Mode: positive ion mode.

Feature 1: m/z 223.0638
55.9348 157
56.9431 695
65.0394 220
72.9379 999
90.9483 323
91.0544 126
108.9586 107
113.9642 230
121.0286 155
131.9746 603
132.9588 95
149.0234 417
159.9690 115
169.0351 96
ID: Likely iron adduct ion: FeC8H15N4+. (p = 0.82). Eluted at 311 s.

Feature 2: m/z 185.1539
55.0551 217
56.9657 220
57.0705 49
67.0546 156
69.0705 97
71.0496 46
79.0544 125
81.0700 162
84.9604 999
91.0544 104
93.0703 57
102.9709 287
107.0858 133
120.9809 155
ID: C11H21O2+; most likely C11H20O2 as [M+H]+. No structure assigned. Much of the strong signal is not assigned to this ion. Eluted at 304 s.

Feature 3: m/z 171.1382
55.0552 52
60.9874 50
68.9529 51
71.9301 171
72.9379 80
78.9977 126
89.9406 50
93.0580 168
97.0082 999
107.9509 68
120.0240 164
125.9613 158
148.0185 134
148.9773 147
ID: C10H19O2+; most likely C10H18O2 as [M+H]+. No structure assigned. Much of the strong signal is not assigned to this ion. Eluted at 316 s.

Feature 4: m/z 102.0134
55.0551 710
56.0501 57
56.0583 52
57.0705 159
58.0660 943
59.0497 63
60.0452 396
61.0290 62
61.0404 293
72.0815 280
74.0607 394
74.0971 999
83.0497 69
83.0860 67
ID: Formula: undetermined. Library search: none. Eluted at 311 s.

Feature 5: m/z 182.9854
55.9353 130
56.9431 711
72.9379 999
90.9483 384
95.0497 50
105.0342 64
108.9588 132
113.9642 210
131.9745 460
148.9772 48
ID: Reads as inorganic or metal-containing ion. (p = 0.80). Eluted at 307 s.

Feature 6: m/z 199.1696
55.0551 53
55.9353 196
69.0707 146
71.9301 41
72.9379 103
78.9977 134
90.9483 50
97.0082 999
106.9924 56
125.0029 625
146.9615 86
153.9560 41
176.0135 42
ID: Best ion formula, uncertain: C12H23O2+. Another ion of the same compound would help confirm this. Much of the strong signal is not assigned to this ion. Eluted at 316 s.

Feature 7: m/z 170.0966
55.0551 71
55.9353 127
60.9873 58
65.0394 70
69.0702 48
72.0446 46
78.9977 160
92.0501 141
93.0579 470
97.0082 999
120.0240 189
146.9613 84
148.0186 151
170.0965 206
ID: The ion is C12H12N+. Eluted at 306 s.

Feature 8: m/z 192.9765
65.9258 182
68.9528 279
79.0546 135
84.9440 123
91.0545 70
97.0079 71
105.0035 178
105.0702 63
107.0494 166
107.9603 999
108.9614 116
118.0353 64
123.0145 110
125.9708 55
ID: Formula: undetermined. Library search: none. Eluted at 306 s.

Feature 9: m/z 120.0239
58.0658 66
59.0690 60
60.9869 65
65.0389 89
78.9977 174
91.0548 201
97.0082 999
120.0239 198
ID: Formula: undetermined. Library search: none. Eluted at 308 s.

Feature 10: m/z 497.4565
53.0028 70 C3HO+
55.0550 356 C4H7+
57.0707 999 C4H9+
59.0497 53 C3H7O+
71.0864 460 C5H11+
71.0893 91
83.0493 95 C5H7O+
85.1014 227 C6H13+
101.0600 265 C5H9O2+
111.0442 80 C6H7O2+
129.0551 72 C6H9O3+
249.1966 55
275.1741 50
ID: Best ion formula, uncertain: C31H61O4+. (p = 0.81). Eluted at 311 s.

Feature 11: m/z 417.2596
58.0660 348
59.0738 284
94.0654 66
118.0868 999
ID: Low-mass fragments fit 118.0868 C5H12NO2+, 94.0654 C6H8N+. Formula: undetermined. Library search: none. Eluted at 301 s.

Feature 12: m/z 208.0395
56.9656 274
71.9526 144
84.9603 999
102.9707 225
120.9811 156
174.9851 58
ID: Reads as inorganic or metal-containing ion. (p = 0.80). Eluted at 306 s.

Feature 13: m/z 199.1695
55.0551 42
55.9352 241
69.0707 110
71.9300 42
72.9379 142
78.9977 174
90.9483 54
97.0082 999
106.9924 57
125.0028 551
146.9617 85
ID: Best ion formula, uncertain: C12H23O2+. Another ion of the same compound would help confirm this. Much of the strong signal is not assigned to this ion. Eluted at 305 s.

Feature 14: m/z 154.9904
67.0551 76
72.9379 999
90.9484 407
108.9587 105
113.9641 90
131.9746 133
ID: Likely iron adduct ion: FeC4H7N2O+. (p = 0.97). Eluted at 308 s.

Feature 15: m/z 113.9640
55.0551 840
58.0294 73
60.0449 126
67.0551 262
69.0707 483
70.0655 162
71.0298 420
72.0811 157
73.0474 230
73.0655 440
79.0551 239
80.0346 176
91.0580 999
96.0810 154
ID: Formula: undetermined. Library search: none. Eluted at 310 s.

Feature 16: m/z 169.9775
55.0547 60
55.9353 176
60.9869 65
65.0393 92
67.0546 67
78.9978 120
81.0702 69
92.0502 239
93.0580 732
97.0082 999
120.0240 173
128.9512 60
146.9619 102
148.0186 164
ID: Formula: undetermined. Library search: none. Eluted at 308 s.

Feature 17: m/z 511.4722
55.0547 384 C4H7+
57.0708 999 C4H9+
59.0499 81 C3H7O+
59.9087 56
71.0863 435 C5H11+
83.0495 242 C5H7O+
85.1014 124 C6H13+
101.0601 258 C5H9O2+
129.0551 81 C6H9O3+
132.1594 55
196.0135 65
205.0670 66
256.7814 74
453.9465 69
ID: Best ion formula, uncertain: C32H63O4+. (p = 0.75). Eluted at 316 s.

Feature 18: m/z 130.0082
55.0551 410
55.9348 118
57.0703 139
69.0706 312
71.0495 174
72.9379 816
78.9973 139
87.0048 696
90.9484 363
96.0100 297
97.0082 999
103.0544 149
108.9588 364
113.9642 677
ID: Formula: undetermined. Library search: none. Eluted at 305 s.

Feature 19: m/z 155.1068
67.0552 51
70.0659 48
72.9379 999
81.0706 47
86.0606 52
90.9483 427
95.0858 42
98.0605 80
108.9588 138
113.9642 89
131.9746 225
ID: C9H15O2+; most likely C9H14O2 as [M+H]+. No structure assigned. Much of the strong signal is not assigned to this ion. Eluted at 302 s.

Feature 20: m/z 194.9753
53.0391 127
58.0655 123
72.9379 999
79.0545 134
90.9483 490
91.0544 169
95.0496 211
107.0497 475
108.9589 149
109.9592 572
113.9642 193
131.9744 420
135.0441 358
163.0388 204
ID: Formula: undetermined. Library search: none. Eluted at 303 s.

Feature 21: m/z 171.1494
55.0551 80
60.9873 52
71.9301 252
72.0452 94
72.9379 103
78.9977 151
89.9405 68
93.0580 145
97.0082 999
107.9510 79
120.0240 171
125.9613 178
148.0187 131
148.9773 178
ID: Best ion formula, uncertain: C9H19N2O+. The call may need more than this one scan. Much of the strong signal is not assigned to this ion. Eluted at 302 s.

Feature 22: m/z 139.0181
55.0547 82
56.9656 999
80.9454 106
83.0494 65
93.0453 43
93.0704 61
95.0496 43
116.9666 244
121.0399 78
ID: Low-mass fragments fit 55.0547 C4H7+. Formula: undetermined. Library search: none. Eluted at 316 s.

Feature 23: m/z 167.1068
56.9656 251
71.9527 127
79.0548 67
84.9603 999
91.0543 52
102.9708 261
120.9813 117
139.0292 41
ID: Best ion formula, uncertain: C10H15O2+. The call may need more than this one scan. Much of the strong signal is not assigned to this ion. Eluted at 311 s.

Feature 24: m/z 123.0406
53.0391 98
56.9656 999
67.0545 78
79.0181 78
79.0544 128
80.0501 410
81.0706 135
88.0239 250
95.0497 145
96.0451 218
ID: Low-mass fragments fit 67.0545 C5H7+, 53.0391 C4H5+. Formula: undetermined. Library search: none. Eluted at 307 s.

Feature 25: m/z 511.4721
53.0029 135 C3HO+
55.0550 377 C4H7+
57.0708 999 C4H9+
71.0863 456 C5H11+
83.0496 109 C5H7O+
85.1016 164 C6H13+
101.0599 253 C5H9O2+
137.1820 46
315.6690 44
436.0191 57
ID: Best ion formula, uncertain: C32H63O4+. (p = 0.75). Eluted at 303 s.

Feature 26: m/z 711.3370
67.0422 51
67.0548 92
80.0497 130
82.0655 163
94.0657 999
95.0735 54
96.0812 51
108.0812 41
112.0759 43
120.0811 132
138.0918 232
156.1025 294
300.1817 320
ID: Low-mass fragments fit 156.1025 C8H14NO2+, 138.0918 C8H12NO+, 120.0811 C8H10N+, 96.0812 C6H10N+, 94.0657 C6H8N+, 82.0655 C5H8N+, 80.0497 C5H6N+, 67.0548 C5H7+. Formula: undetermined. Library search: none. Eluted at 302 s.

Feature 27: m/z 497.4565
55.0551 442 C4H7+
57.0708 999 C4H9+
59.0498 49 C3H7O+
71.0861 385 C5H11+
83.0493 114 C5H7O+
85.1013 119 C6H13+
101.0599 235 C5H9O2+
111.0448 73 C6H7O2+
129.0553 78 C6H9O3+
149.8600 50
303.3198 58
ID: Best ion formula, uncertain: C31H61O4+. (p = 0.81). Eluted at 317 s.

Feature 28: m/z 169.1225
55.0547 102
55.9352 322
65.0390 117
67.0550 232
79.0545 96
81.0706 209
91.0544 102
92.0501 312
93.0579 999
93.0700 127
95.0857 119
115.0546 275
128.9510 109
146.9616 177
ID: C10H17O2+; most likely C10H16O2 as [M+H]+. No structure assigned. Much of the strong signal is not assigned to this ion. Eluted at 313 s.

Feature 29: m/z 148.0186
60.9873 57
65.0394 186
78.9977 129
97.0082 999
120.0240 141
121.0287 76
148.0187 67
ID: The ion is C11H2N+. Possibly formed in the source. Eluted at 306 s.

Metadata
Instrument: Thermo-Fisher Q-Orbitrap MS/MS
Study design: Non-targeted UHPLC-Q-Exactive screening of pyrrolizidine alkaloids in Chinese medicinal plants. Runs are plant extracts.
Preparation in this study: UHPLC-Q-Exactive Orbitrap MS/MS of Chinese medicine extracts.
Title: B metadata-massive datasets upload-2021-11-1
